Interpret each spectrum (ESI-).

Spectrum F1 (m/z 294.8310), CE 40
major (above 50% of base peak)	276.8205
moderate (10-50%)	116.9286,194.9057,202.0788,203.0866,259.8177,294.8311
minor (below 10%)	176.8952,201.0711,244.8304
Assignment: Reads as inorganic or metal-containing ion. (p = 0.80). Eluted at 6.0 min.

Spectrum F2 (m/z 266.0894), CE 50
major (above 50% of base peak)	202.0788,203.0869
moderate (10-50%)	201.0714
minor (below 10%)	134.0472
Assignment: Best ion formula, uncertain: C10H12N5O4-. Some main peaks are unassigned, so the spectrum may be mixed. Eluted at 5.9 min.

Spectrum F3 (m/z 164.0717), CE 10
major (above 50% of base peak)	164.0720 [precursor]
moderate (10-50%)	130.9837,147.0453 [C9H7O2- (loss of NH3)]
Assignment: C9H10NO2-; most likely C9H11NO2 as [M-H]-. No structure assigned. A better scan would help confirm this. (p = 0.85). Eluted at 6.0 min.
Candidates for C9H11NO2 [M-H]-, with the chance of each: 4-(2-aminocyclopropyl)benzene-1,3-diol, NC1CC1c1ccc(O)cc1O, p=0.06 | Phenylalanine, NC(Cc1ccccc1)C(=O)O, p=0.04 | not listed, p=0.90

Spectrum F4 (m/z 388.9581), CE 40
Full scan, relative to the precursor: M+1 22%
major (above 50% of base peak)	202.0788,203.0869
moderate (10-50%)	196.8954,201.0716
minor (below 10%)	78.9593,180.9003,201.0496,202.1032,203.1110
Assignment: Reads as inorganic or metal-containing ion. (p = 0.80). Eluted at 6.0 min.

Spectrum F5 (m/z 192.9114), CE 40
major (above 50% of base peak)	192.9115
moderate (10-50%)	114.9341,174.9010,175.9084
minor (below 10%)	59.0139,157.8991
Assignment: Reads as inorganic or metal-containing ion. (p = 0.80). Eluted at 6.0 min.

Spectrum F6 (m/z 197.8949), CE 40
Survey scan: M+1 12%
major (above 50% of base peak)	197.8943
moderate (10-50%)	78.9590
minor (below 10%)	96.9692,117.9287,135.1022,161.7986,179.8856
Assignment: Precursor loses H2O to 179.8856, HPO3 to 117.9287. Eluted at 5.9 min.

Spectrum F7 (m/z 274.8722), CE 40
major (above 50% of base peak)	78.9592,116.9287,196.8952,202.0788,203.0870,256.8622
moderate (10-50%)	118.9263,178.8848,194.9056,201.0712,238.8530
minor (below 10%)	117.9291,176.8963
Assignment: Reads as inorganic or metal-containing ion. (p = 0.80). Eluted at 5.9 min.

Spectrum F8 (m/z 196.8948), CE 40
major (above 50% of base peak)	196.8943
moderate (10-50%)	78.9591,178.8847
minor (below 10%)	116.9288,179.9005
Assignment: Reads as inorganic or metal-containing ion. (p = 0.80). Eluted at 5.9 min.

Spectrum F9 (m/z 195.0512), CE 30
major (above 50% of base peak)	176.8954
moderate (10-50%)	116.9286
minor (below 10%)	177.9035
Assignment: Best ion formula, uncertain: C6H11O7-. The spectrum may be mixed. Eluted at 6.0 min.

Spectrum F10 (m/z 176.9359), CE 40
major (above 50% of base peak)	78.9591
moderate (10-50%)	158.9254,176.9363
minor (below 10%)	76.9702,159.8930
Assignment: Reads as inorganic or metal-containing ion. (p = 0.80) The spectrum may be mixed. Eluted at 6.0 min.

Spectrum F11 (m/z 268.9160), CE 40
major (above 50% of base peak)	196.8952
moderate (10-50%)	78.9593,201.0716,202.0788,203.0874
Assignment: Reads as inorganic or metal-containing ion. (p = 0.80). Eluted at 6.0 min.

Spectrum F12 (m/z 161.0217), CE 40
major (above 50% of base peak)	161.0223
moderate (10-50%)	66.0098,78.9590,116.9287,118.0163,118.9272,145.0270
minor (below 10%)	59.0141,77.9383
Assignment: Best ion formula, uncertain: C5HN6O-. The spectrum may be mixed. Eluted at 6.0 min.

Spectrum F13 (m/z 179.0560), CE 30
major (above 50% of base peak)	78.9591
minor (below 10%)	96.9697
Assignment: Best ion formula, uncertain: C6H11O6-. Some main peaks are unassigned, so the spectrum may be mixed. The spectrum may be mixed. Eluted at 6.0 min.

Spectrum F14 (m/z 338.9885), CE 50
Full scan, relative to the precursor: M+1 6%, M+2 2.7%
major (above 50% of base peak)	78.9592 [O3P-],96.9698 [H2O4P-]
moderate (10-50%)	201.0714,202.0788,203.0872
minor (below 10%)	116.9289,158.9256,176.9367,241.0111 [C6H10O8P- (loss of H3PO4)]
Assignment: Best ion formula, uncertain: C6H13O12P2-. (p = 0.54). Eluted at 5.9 min.
Candidates for C6H14O12P2 [M-H]-, with the chance of each: 1,6-di-O-phosphono-fructose, O=C(COP(=O)(O)O)C(O)C(O)C(O)COP(=O)(O)O, p=0.45 | not listed, p=0.55

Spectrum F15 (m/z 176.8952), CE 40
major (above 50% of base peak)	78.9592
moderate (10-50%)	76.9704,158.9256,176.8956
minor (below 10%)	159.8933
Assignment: Reads as inorganic or metal-containing ion. (p = 0.80). Eluted at 6.0 min.

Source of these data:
MS platform: Thermo Orbitrap Exploris 120
Run details: run type: pooled QC; material: Colon; chromatography: HILIC; Atlantis Premier BEH Z-HILIC Column (2.1 × 100 mm, 1.7 μm)
Study: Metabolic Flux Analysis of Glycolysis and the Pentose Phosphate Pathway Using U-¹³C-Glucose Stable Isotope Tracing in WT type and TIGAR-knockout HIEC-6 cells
